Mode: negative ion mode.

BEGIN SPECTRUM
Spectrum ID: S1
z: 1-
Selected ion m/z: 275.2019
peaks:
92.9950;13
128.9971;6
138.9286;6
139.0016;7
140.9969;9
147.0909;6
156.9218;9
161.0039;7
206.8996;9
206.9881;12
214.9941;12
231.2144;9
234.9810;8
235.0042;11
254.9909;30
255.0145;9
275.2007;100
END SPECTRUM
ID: The ion is C18H27O2-. Another ion of the same compound would help confirm this. The spectrum may be mixed. Observed at 445 s. Energy setting: 40.

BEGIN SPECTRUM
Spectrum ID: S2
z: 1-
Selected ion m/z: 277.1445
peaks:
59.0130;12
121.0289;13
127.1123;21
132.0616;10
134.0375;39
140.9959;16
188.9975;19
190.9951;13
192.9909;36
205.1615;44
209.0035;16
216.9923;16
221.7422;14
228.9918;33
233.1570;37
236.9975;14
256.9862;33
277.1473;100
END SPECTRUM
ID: No confident match or formula. The spectrum may be mixed. Observed at 443 s. Energy setting: 40.

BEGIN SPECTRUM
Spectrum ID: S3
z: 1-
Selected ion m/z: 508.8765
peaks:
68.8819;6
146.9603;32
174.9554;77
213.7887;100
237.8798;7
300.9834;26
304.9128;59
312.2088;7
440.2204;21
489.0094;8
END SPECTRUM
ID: Likely inorganic or metal-containing ion. Estimated probability 0.65. The spectrum may be mixed. Observed at 442 s. Energy setting: 40.

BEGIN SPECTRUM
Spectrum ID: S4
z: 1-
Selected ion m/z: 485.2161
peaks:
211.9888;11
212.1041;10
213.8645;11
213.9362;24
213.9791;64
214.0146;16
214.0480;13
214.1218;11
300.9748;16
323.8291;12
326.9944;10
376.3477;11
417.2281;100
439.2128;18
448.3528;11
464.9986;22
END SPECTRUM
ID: Best ion formula, uncertain: C25H34NaO8-. Another ion of the same compound would help confirm this. The spectrum may be mixed. Observed at 444 s. Energy setting: 40.

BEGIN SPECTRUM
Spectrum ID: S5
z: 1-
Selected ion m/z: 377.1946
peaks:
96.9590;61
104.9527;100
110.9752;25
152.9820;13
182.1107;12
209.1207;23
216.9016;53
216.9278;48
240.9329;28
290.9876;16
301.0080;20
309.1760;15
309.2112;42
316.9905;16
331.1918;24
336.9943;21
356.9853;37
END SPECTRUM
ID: Best ion formula, uncertain: C19H30NaO6-. Another ion of the same compound would help confirm this. Much of the strong signal is not assigned to this ion. The spectrum may be mixed. Observed at 442 s. Energy setting: 40.

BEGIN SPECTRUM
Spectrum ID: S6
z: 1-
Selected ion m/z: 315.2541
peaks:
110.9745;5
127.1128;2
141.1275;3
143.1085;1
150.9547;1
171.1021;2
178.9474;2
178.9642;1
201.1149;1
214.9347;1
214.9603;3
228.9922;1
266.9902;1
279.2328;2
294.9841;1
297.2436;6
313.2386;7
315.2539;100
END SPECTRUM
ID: The ion is C18H35O4-. Observed at 445 s. Energy setting: 40.

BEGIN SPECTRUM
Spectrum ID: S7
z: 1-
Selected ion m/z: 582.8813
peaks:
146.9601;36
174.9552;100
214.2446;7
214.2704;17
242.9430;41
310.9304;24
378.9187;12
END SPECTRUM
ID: Likely inorganic or metal-containing ion. Estimated probability 0.80. Observed at 445 s. Energy setting: 40.

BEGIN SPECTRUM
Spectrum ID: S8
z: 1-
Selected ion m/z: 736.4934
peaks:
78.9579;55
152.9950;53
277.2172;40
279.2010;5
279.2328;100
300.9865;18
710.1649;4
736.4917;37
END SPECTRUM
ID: The ion is C41H71NO8P-. Observed at 442 s. Energy setting: 40.

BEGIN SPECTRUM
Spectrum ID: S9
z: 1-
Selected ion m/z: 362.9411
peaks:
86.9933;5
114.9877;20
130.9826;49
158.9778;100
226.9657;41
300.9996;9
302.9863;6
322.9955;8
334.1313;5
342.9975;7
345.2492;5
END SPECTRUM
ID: Likely inorganic or metal-containing ion. Estimated probability 0.80. Observed at 443 s. Energy setting: 40.

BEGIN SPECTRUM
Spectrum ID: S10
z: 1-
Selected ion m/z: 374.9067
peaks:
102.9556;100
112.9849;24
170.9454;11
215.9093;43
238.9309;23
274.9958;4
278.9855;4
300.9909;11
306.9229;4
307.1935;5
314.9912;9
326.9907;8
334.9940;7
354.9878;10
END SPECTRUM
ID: Probably not a sample metabolite as such: salt cluster ion, C5H5O10ClNa5-. A better scan would help confirm this. Estimated probability 0.95. Observed at 445 s. Energy setting: 40.

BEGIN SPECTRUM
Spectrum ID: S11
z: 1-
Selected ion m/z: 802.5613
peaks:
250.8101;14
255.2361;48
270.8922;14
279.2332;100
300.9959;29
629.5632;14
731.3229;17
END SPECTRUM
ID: The ion is C43H81NO10P-. Observed at 442 s. Energy setting: 40.

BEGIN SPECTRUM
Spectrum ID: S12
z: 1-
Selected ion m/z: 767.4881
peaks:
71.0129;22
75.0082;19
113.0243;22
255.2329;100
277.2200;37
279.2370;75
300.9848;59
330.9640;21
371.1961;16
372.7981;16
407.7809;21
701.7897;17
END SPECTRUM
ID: Best ion formula, uncertain: C42H72O10P-. The spectrum may be mixed. Observed at 443 s. Energy setting: 40.

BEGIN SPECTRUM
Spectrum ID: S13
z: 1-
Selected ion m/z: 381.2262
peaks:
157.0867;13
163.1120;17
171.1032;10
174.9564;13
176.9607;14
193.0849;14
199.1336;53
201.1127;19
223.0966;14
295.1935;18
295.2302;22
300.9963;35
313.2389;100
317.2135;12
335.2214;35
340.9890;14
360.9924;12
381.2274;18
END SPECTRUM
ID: Best ion formula, uncertain: C19H34NaO6-. Another ion of the same compound would help confirm this. The spectrum may be mixed. Observed at 446 s. Energy setting: 40.

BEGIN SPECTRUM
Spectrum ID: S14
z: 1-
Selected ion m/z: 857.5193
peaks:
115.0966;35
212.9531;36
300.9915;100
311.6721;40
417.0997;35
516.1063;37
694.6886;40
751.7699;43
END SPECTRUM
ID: The ion is C45H78O13P-. A better scan would help confirm this. Observed at 445 s. Energy setting: 40.

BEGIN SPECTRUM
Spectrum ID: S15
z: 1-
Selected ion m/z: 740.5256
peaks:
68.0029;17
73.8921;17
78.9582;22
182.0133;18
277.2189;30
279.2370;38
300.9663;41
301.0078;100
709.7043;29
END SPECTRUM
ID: Best ion formula, uncertain: C41H75NO8P-. A better scan would help confirm this. Observed at 445 s. Energy setting: 40.

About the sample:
Organism or sample type: Triticum aestivum
Instrument: Thermo Q Exactive HF-X Orbitrap
Preparation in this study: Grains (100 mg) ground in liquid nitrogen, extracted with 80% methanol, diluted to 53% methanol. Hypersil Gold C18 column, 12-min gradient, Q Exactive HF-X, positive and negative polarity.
Strain: Zhoumai 22
Method: negative polarity, C18
Extract: 80% methanol
Material: grain
Sample metadata: sample source: wheat grains
Dataset: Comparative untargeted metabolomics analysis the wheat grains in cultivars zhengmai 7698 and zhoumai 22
